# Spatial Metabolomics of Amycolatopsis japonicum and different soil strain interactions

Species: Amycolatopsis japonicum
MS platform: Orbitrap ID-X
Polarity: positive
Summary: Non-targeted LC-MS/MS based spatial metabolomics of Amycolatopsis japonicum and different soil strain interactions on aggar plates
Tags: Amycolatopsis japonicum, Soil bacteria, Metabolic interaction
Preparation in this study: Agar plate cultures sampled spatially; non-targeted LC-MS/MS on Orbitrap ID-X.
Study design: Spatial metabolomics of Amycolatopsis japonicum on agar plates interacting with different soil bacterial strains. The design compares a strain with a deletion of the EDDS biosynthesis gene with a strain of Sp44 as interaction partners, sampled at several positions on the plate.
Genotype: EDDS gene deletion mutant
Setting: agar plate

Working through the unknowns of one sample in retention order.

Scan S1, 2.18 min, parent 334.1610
# MINOR, 4-15%
201.1230 [C9H17N2O3+], 88.0391 [C3H6NO2+], 70.0648 [C4H8N+], 70.0284 [C3H4NO+], 247.1274, 141.1020 [C7H13N2O+], 84.0438 [C4H6NO+], 114.0913 [C6H12NO+], 85.0284 [C4H5O2+], 183.1135 [C9H15N2O2+]
# MAJOR, 15-50%
132.1018 [C6H14NO2+], 175.0715 [C6H11N2O4+], 131.0813 [C5H11N2O2+], 87.0550 [C3H7N2O+], 84.0805 [C5H10N+], 203.0667 [C7H11N2O5+]
# DOMINANT, 50-100%
157.0606 [C6H9N2O3+], 86.0961 [C5H12N+], 115.0500 [C4H7N2O2+], 60.0441 [C2H6NO+]
Assignment: [M+H]+ of C13H23N3O7; a weak lead is Ser-Asp-Leu, CC(C)CC(NC(=O)C(CC(=O)O)NC(=O)C(N)CO)C(=O)O or something close to it. Class: Polypeptides. Estimated probability 0.51.
Possible structures for C13H23N3O7 [M+H]+ (probability): Ser-Asp-Leu, CC(C)CC(NC(=O)C(CC(=O)O)NC(=O)C(N)CO)C(=O)O: 0.23 | Ser-Asp-Ile, CCC(C)C(NC(=O)C(CC(=O)O)NC(=O)C(N)CO)C(=O)O: 0.08 | not listed: 0.69

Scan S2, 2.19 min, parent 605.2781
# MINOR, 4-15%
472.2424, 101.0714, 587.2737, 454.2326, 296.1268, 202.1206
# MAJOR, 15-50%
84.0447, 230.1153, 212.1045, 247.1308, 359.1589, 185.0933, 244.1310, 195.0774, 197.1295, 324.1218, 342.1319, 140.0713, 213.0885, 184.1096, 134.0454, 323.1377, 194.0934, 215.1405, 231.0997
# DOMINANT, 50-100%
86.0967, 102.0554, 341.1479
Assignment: Low-mass fragments fit 102.0554 C4H8NO2+, 101.0714 C4H9N2O+, 86.0967 C5H12N+, 84.0447 C4H6NO+. Often a marker: 86.0967 (leucine or isoleucine immonium), 84.0447 (glutamate or glutamine fragment); isomers are possible.

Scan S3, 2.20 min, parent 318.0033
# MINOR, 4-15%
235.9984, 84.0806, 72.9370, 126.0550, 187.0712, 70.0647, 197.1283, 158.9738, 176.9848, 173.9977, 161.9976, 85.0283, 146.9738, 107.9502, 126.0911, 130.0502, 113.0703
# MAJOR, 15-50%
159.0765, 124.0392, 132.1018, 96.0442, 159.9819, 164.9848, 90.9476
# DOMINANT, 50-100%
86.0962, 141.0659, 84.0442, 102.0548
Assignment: Low-mass fragments fit 124.0392 C6H6NO2+, 113.0703 C5H9N2O+, 102.0548 C4H8NO2+, 96.0442 C5H6NO+, 86.0962 C5H12N+, 85.0283 C4H5O2+, 84.0806 C5H10N+, 84.0442 C4H6NO+, 70.0647 C4H8N+. Often a marker: 86.0962 (leucine or isoleucine immonium), 84.0442 (glutamate or glutamine fragment); isomers are possible.

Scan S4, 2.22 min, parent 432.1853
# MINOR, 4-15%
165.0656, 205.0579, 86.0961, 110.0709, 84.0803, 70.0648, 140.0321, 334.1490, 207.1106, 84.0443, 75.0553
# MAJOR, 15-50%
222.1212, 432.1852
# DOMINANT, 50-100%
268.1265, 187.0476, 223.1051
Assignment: Low-mass fragments fit 110.0709 C5H8N3+, 86.0961 C5H12N+, 84.0803 C5H10N+, 84.0443 C4H6NO+, 70.0648 C4H8N+.

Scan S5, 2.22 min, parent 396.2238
# MINOR, 4-15%
155.1175 [C8H15N2O+], 70.0648 [C4H8N+], 218.1502 [C9H20N3O3+], 151.0864 [C8H11N2O+], 110.0711 [C5H8N3+], 175.0867 [C10H11N2O+], 84.0443 [C4H6NO+], 120.0653 [C4H10NO3+]
# MAJOR, 15-50%
120.0805 [C8H10N+], 235.1085, 84.0804 [C5H10N+], 86.0961 [C5H12N+]
# DOMINANT, 50-100%
179.0815 [C9H11N2O2+]
Assignment: Likely formula C18H29N5O5 ([M+H]+, ion C18H30N5O5+). Estimated probability 0.82.

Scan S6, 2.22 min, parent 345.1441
# MINOR, 4-15%
200.1391, 119.0490 [C8H7O+], 84.0805 [C5H10N+], 116.0704 [C5H10NO2+], 70.0649 [C4H8N+], 210.1238, 86.0960 [C5H12N+], 129.1019 [C6H13N2O+], 138.0911 [C8H12NO+], 155.1174 [C8H15N2O+], 101.0707 [C4H9N2O+], 91.0539 [C7H7+], 129.0650 [C5H9N2O2+]
# MAJOR, 15-50%
182.1288, 183.1129 [C9H15N2O2+], 118.0861 [C5H12NO2+], 84.0441 [C4H6NO+], 83.0602 [C4H7N2+]
# DOMINANT, 50-100%
136.0755 [C8H10NO+], 72.0805 [C4H10N+]
Assignment: [M+H]+ of C18H20N2O5; a weak lead is Tyr-Tyr, NC(Cc1ccc(O)cc1)C(=O)NC(Cc1ccc(O)cc1)C(=O)O or something close to it. Estimated probability 0.67.
Possible structures for C18H20N2O5 [M+H]+ (probability): Tyr-Tyr, NC(Cc1ccc(O)cc1)C(=O)NC(Cc1ccc(O)cc1)C(=O)O: 0.67 | not listed: 0.33

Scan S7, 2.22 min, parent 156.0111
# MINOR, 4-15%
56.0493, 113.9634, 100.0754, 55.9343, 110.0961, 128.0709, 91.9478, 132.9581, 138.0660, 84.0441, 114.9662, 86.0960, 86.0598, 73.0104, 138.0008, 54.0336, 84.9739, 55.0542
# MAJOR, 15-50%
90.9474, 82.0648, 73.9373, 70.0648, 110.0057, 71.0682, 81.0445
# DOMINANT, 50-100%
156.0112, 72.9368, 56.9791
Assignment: The ion is C6H6NO2S+. Another ion of the same compound would help confirm this. Much of the strong signal is not assigned to this ion.

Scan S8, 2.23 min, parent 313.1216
# MINOR, 4-15%
182.0815 [C9H12NO3+], 165.0547 [C9H9O3+], 119.0491 [C8H7O+], 70.0650 [C4H8N+], 91.0540 [C7H7+], 147.0441 [C9H7O2+], 84.0805 [C5H10N+]
# MAJOR, 15-50%
61.0105 [C2H5S+]
# DOMINANT, 50-100%
136.0757 [C8H10NO+], 104.0527 [C4H10NS+]
Assignment: [M+H]+ of C14H20N2O4S; a weak lead is Tyr-Met, CSCCC(NC(=O)C(N)Cc1ccc(O)cc1)C(=O)O or something close to it. Estimated probability 0.62.
Possible structures for C14H20N2O4S [M+H]+ (probability): Tyr-Met, CSCCC(NC(=O)C(N)Cc1ccc(O)cc1)C(=O)O: 0.62 | Methionyl-tyrosine, CSCCC(N)C(=O)NC(Cc1ccc(O)cc1)C(=O)O: 0.05 | not listed: 0.33

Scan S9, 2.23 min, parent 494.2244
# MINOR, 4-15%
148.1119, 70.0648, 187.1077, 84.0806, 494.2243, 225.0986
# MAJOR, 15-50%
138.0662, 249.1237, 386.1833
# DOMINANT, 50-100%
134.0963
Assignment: Formula candidates: C22H32N5O8+ (85% of fragment height). Low-mass fragments fit 148.1119 C10H14N+, 138.0662 C6H8N3O+, 134.0963 C9H12N+, 84.0806 C5H10N+, 70.0648 C4H8N+.

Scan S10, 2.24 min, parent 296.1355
# MINOR, 4-15%
120.0806 [C8H10N+]
# MAJOR, 15-50%
121.0840
# DOMINANT, 50-100%
164.0930 [C7H10N5+]
Assignment: [M+H]+ of C12H17N5O4; a weak lead is n6-ethyladenosine, CCNc1ncnc2c1ncn2C1OC(CO)C(O)C1O or something close to it. Estimated probability 0.66.
Possible structures for C12H17N5O4 [M+H]+ (probability): N6,N6-Dimethyladenosine, CN(C)c1ncnc2c1ncn2C1OC(CO)C(O)C1O: 0.16 | n6-ethyladenosine, CCNc1ncnc2c1ncn2C1OC(CO)C(O)C1O: 0.03 | not listed: 0.81

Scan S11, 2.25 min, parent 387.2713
# MINOR, 4-15%
274.1882, 84.0439 [C4H6NO+], 71.0488 [C4H7O+], 116.0708 [C5H10NO2+], 115.0865 [C5H11N2O+], 256.1756 [C11H22N5O2+], 140.0819 [C6H10N3O+], 126.0911 [C7H12NO+], 156.0648 [C7H10NO3+], 228.1836, 130.0499 [C5H8NO3+], 257.1615, 175.1197, 272.1698, 91.0540 [C7H7+], 127.0503 [C5H7N2O2+]
# MAJOR, 15-50%
211.1558 [C10H19N4O+], 387.2712 [C17H35N6O4+ precursor], 86.0962 [C5H12N+], 136.0756 [C8H10NO+], 84.0804 [C5H10N+], 169.1336 [C9H17N2O+], 157.1080 [C6H13N4O+], 112.0868 [C5H10N3+], 72.0805 [C4H10N+], 110.0712 [C5H8N3+]
# DOMINANT, 50-100%
70.0648 [C4H8N+]
Assignment: Likely formula C17H34N6O4 ([M+H]+, ion C17H35N6O4+). Estimated probability 0.94.
Possible structures for C17H34N6O4 [M+H]+ (probability): Arg-Val-Ile, CCC(C)C(NC(=O)C(NC(=O)C(N)CCCN=C(N)N)C(C)C)C(=O)O: 0.17 | Arg-Val-Leu, CC(C)CC(NC(=O)C(NC(=O)C(N)CCCN=C(N)N)C(C)C)C(=O)O: 0.09 | not listed: 0.74

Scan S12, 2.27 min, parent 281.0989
# MINOR, 4-15%
120.0806 [C8H10N+], 150.0585 [C5H12NO2S+], 133.0317 [C5H9O2S+], 84.0806 [C5H10N+], 134.0795, 136.0758 [C8H10NO+], 70.0648 [C4H8N+], 84.0440 [C4H6NO+], 74.0597 [C3H8NO+]
# MAJOR, 15-50%
61.0104 [C2H5S+]
# DOMINANT, 50-100%
56.0493 [C3H6N+], 104.0526 [C4H10NS+]
Assignment: [M+H]+ of C10H20N2O3S2; probably H-met-met-oh, CSCCC(N)C(=O)NC(CCSC)C(=O)O or a near isomer. Estimated probability 0.71.
Possible structures for C10H20N2O3S2 [M+H]+ (probability): H-met-met-oh, CSCCC(N)C(=O)NC(CCSC)C(=O)O: 0.71 | not listed: 0.29

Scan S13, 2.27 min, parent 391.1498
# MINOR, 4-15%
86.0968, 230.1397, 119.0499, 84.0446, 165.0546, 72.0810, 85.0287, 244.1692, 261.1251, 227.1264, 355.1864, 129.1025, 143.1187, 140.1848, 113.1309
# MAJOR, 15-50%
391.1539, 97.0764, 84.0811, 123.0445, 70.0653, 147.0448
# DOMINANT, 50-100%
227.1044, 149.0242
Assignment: Low-mass fragments fit 123.0445 C7H7O2+, 97.0764 C5H9N2+, 86.0968 C5H12N+, 85.0287 C4H5O2+, 84.0811 C5H10N+, 84.0446 C4H6NO+, 72.0810 C4H10N+, 70.0653 C4H8N+. Often a marker: 84.0811 (lysine or pipecolate immonium), 70.0653 (proline immonium); isomers are possible.

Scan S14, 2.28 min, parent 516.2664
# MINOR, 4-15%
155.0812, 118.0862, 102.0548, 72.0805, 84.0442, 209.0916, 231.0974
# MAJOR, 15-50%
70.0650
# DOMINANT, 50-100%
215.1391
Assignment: Formula candidates: C22H38N5O9+ (97% of fragment height). Low-mass fragments fit 155.0812 C7H11N2O2+, 118.0862 C5H12NO2+, 102.0548 C4H8NO2+, 84.0442 C4H6NO+, 72.0805 C4H10N+, 70.0650 C4H8N+. Often a marker: 70.0650 (proline immonium); isomers are possible.

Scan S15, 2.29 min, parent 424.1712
# MINOR, 4-15%
84.0805 [C5H10N+], 336.2091, 70.0649 [C4H8N+], 254.1191, 259.1071 [C14H15N2O3+], 204.1022 [C12H14NO2+], 253.1160, 295.1304, 211.1091, 136.0759 [C8H10NO+]
# MAJOR, 15-50%
249.1240 [C13H17N2O3+], 84.0441 [C4H6NO+], 102.0547 [C4H8NO2+], 130.0497 [C5H8NO3+], 186.0915 [C12H12NO+]
# DOMINANT, 50-100%
120.0806 [C8H10N+], 231.1131 [C13H15N2O2+], 148.0604 [C5H10NO4+]
Assignment: [M+H]+ of C19H25N3O8; a weak lead is Glu-Phe-Glu, NC(CCC(=O)O)C(=O)NC(Cc1ccccc1)C(=O)NC(CCC(=O)O)C(=O)O or something close to it. Estimated probability 0.67.
Possible structures for C19H25N3O8 [M+H]+ (probability): Glu-Phe-Glu, NC(CCC(=O)O)C(=O)NC(Cc1ccccc1)C(=O)NC(CCC(=O)O)C(=O)O: 0.67 | not listed: 0.33

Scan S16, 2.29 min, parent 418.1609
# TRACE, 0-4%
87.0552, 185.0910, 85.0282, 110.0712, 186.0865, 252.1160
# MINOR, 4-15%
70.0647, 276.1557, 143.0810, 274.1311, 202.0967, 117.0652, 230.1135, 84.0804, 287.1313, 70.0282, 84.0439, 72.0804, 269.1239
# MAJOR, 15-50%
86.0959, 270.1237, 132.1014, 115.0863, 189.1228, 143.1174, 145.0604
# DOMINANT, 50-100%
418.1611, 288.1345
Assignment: Formula candidates: C20H24N3O7+ (97% of fragment height). Top candidate: [M+H]+ of C20H23N3O7. Assuming C20H24N3O7+: fragments: 288.1345 C15H18N3O3+, 270.1237 C15H16N3O2+, 230.1135 C9H16N3O4+, 202.0967 C11H12N3O+, 189.1228 C8H17N2O3+, 186.0865 C7H12N3O3+, 185.0910 C8H13N2O3+, 145.0604 C5H9N2O3+, 143.1174 C7H15N2O+, 143.0810 C6H11N2O2+, 132.1014 C6H14NO2+, 117.0652 C4H9N2O2+, 115.0863 C5H11N2O+, 110.0712 C5H8N3+, 87.0552 C3H7N2O+, 86.0959 C5H12N+, 85.0282 C4H5O2+, 84.0804 C5H10N+, 84.0439 C4H6NO+, 72.0804 C4H10N+, 70.0647 C4H8N+, 70.0282 C3H4NO+.

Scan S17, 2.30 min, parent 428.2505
# MINOR, 4-15%
214.1211 [C12H14N4+•], 266.1505, 196.1090, 141.1020 [C7H13N2O+], 299.2093, 297.1549 [C13H21N4O4+], 130.0501 [C5H8NO3+], 138.0917 [C8H12NO+], 222.1237 [C11H16N3O2+], 147.0768 [C5H11N2O3+], 168.1144, 315.1663 [C13H23N4O5+], 155.1174 [C8H15N2O+], 203.0432, 197.1651 [C11H21N2O+]
# MAJOR, 15-50%
136.0617 [C5H6N5+], 244.1295 [C10H18N3O4+], 86.0962 [C5H12N+], 258.1446 [C11H20N3O4+], 70.0648 [C4H8N+], 240.1351 [C13H20O4+•], 84.0441 [C4H6NO+], 143.1179 [C7H15N2O+], 327.2033, 312.1557 [C14H22N3O5+], 102.0548 [C4H8NO2+]
# DOMINANT, 50-100%
84.0805 [C5H10N+], 129.1020 [C6H13N2O+]
Assignment: Tentative composition C19H34N5O6+. Estimated probability 0.63.

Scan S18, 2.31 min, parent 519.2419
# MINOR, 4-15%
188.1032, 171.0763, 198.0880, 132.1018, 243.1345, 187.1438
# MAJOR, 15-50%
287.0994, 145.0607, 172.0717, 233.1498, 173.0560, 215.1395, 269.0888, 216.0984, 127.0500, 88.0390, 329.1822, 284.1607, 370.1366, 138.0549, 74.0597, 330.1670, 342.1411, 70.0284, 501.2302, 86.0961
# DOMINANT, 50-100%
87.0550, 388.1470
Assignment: Losses from the precursor: H2O to 501.2302. Low-mass fragments fit 171.0763 C7H11N2O3+, 145.0607 C5H9N2O3+, 138.0549 C7H8NO2+, 132.1018 C6H14NO2+, 127.0500 C5H7N2O2+, 88.0390 C3H6NO2+, 87.0550 C3H7N2O+, 86.0961 C5H12N+, 74.0597 C3H8NO+, 70.0284 C3H4NO+. Often a marker: 86.0961 (leucine or isoleucine immonium); isomers are possible.

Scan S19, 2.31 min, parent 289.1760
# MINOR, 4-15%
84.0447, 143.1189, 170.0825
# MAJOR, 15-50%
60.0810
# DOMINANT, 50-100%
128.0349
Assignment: Low-mass fragments fit 84.0447 C4H6NO+, 60.0810 C3H10N+.
